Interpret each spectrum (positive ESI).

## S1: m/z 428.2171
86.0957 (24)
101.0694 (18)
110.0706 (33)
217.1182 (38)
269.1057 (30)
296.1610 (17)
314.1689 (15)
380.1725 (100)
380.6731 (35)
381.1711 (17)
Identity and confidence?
Low-mass fragments fit 101.0694 C4H9N2O+, 86.0957 C5H12N+. Often a marker: 86.0957 (leucine or isoleucine immonium); isomers are possible. tR 2.3 min.

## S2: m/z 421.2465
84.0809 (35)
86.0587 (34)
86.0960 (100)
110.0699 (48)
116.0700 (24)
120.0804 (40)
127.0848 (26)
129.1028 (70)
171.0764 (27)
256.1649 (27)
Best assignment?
Low-mass fragments fit 129.1028 C6H13N2O+, 120.0804 C8H10N+, 116.0700 C5H10NO2+, 86.0960 C5H12N+, 86.0587 C4H8NO+, 84.0809 C5H10N+. Often a marker: 120.0804 (phenylalanine immonium), 86.0960 (leucine or isoleucine immonium), 84.0809 (lysine or pipecolate immonium); isomers are possible. tR 2.3 min.

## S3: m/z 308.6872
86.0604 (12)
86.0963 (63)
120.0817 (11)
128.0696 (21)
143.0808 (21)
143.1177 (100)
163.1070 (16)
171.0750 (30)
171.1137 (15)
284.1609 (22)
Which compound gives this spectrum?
Low-mass fragments fit 86.0963 C5H12N+, 86.0604 C4H8NO+. Often a marker: 86.0963 (leucine or isoleucine immonium); isomers are possible. tR 2.3 min.

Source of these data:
Source given for the study: Homo sapiens
MS platform: maXis
Medium: reinforced clostridial medium
Material: culture supernatant
Strain: Porphyromonas sp. KLE1280
Method: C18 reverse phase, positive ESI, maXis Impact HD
Setting: anaerobic
Extract: SPE, 100% methanol elution
Project: HMP cultures full set
Keywords: bacteria, cultures, gut
MassIVE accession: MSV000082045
